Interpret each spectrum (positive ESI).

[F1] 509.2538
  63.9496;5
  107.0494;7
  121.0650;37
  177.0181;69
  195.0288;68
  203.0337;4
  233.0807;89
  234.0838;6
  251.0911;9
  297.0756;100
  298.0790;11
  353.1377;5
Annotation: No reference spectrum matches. Formula: undetermined. Low-mass fragments fit 121.0650 C8H9O+, 107.0494 C7H7O+. Elutes at 345 s.

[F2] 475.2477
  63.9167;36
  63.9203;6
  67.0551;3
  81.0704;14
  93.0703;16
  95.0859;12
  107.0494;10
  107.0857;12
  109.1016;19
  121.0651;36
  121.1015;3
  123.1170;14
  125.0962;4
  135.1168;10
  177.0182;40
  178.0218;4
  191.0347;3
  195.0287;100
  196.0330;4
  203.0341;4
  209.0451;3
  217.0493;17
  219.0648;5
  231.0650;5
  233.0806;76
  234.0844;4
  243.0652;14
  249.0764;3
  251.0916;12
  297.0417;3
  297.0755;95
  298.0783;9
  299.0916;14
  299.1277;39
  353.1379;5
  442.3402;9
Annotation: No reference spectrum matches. Formula: undetermined. Low-mass fragments fit 135.1168 C10H15+, 123.1170 C9H15+, 121.0651 C8H9O+, 109.1016 C8H13+, 107.0857 C8H11+, 107.0494 C7H7O+, 95.0859 C7H11+, 93.0703 C7H9+, 81.0704 C6H9+. Elutes at 345 s.

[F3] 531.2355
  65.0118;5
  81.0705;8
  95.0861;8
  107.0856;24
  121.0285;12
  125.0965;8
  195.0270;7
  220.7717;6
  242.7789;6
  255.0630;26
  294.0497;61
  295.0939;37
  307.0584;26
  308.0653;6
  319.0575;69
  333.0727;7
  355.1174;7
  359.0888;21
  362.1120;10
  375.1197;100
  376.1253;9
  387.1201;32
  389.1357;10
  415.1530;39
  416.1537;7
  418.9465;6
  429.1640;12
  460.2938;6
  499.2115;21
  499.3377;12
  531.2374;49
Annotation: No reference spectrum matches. Formula: undetermined. Low-mass fragments fit 125.0965 C8H13O+, 107.0856 C8H11+, 95.0861 C7H11+, 81.0705 C6H9+. Elutes at 346 s.

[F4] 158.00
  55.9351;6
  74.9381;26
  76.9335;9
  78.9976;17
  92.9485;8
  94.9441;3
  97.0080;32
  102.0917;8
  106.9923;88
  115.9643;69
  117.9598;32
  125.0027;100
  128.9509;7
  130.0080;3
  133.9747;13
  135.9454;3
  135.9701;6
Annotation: Reads as inorganic or metal-containing ion. A better scan would help confirm this. Elutes at 347 s.

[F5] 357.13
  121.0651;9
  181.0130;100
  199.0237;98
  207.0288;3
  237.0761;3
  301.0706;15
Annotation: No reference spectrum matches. Formula: undetermined. Low-mass fragments fit 121.0651 C8H9O+. Elutes at 347 s.

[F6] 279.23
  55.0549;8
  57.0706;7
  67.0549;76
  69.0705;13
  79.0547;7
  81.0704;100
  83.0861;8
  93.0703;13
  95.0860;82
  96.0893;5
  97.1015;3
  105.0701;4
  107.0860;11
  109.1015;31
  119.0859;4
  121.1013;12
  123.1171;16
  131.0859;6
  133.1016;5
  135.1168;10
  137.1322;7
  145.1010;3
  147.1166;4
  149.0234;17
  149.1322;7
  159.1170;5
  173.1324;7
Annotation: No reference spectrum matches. Formula: undetermined. Low-mass fragments fit 149.1322 C11H17+, 137.1322 C10H17+, 135.1168 C10H15+, 83.0861 C6H11+, 79.0547 C6H7+, 69.0705 C5H9+. Elutes at 347 s.

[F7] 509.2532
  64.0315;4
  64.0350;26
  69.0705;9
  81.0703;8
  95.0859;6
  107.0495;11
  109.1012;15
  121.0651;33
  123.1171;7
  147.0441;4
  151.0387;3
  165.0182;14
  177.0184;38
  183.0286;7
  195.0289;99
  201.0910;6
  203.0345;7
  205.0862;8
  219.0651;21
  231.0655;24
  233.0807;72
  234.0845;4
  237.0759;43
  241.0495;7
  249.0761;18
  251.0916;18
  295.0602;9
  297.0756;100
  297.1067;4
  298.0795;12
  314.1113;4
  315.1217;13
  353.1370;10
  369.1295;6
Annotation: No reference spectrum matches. Formula: undetermined. Low-mass fragments fit 123.1171 C9H15+, 121.0651 C8H9O+, 109.1012 C8H13+, 107.0495 C7H7O+, 95.0859 C7H11+, 81.0703 C6H9+, 69.0705 C5H9+. Elutes at 349 s.

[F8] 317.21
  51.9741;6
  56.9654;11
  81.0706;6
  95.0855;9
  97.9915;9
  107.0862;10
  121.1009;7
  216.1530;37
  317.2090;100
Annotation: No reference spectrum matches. Formula: undetermined. Low-mass fragments fit 107.0862 C8H11+, 95.0855 C7H11+. Elutes at 349 s.

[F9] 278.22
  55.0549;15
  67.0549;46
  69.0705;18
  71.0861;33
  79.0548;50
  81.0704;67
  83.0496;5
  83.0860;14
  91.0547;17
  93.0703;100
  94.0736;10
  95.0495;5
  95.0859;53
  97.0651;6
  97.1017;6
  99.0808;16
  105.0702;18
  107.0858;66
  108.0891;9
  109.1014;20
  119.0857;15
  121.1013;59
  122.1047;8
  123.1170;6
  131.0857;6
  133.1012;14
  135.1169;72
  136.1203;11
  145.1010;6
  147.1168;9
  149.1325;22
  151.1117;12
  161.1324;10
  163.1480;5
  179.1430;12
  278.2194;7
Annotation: Ion formula C18H29O2+; adduct and structure open. What was isolated is the M+1 isotope of that ion. Elutes at 349 s.

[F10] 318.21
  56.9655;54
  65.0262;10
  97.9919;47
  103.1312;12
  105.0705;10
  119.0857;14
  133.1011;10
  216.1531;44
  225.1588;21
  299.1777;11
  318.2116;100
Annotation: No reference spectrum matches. Formula: undetermined. Low-mass fragments fit 105.0705 C8H9+. Elutes at 350 s.

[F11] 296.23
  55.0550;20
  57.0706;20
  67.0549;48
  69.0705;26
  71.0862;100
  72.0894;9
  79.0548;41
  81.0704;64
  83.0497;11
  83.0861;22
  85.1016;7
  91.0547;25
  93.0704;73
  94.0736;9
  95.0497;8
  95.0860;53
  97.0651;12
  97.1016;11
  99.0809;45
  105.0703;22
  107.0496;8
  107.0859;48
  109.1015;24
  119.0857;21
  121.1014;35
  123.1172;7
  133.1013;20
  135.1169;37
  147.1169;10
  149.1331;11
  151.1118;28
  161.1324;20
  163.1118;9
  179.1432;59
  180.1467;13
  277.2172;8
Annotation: Ion formula C18H31O3+; adduct and structure open. What was isolated is the M+1 isotope of that ion. Elutes at 350 s.

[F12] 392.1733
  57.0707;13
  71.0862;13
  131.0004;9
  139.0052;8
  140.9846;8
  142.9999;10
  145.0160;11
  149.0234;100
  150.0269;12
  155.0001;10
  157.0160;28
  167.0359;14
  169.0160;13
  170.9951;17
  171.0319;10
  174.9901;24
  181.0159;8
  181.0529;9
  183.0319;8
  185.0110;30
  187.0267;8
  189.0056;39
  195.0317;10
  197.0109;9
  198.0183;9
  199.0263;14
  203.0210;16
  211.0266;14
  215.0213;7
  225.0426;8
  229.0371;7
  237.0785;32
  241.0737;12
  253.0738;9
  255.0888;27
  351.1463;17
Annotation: Likely calcium adduct ion: CaC17H28N4O4+. Elutes at 350 s.

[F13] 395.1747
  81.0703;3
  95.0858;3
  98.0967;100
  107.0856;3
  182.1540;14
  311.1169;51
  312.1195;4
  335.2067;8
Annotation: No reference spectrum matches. Formula: undetermined. Low-mass fragments fit 98.0967 C6H12N+. Elutes at 351 s.

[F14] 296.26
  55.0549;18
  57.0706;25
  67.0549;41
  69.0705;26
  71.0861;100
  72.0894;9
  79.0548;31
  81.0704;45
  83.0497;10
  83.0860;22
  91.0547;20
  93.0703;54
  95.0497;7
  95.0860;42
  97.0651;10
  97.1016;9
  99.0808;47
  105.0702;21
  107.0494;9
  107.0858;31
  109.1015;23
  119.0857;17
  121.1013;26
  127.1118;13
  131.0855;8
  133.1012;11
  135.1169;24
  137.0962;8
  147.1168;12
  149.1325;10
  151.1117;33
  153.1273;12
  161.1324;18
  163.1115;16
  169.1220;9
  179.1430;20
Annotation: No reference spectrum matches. Formula: undetermined. Low-mass fragments fit 153.1273 C10H17O+, 151.1117 C10H15O+, 149.1325 C11H17+, 137.0962 C9H13O+, 135.1169 C10H15+, 127.1118 C8H15O+, 109.1015 C8H13+, 107.0858 C8H11+, 99.0808 C6H11O+, 97.1016 C7H13+, 97.0651 C6H9O+, 95.0860 C7H11+, 95.0497 C6H7O+, 93.0703 C7H9+, 91.0547 C7H7+, 83.0860 C6H11+, 83.0497 C5H7O+, 81.0704 C6H9+, 79.0548 C6H7+, 71.0861 C5H11+, 69.0705 C5H9+, 67.0549 C5H7+. Elutes at 352 s.

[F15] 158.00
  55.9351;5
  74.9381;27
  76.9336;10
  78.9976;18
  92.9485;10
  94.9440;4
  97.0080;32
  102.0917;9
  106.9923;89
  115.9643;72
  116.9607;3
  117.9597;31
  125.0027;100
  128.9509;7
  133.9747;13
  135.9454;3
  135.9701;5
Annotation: Reads as inorganic or metal-containing ion. A better scan would help confirm this. Elutes at 352 s.

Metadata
Organism: Euphorbiaceae
Mass spectrometer: Q-Exactive Plus
Study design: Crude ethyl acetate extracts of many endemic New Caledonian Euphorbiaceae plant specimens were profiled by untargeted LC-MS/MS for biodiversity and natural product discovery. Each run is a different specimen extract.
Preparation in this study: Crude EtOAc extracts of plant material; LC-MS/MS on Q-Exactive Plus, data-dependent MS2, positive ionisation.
Material: plant crude extract
Method: Q-Exactive Plus, ddMS2, positive mode
Extract: ethyl acetate
Setting: New Caledonia
Dataset: New Caledonian Euphorbiaceae part2
Accession: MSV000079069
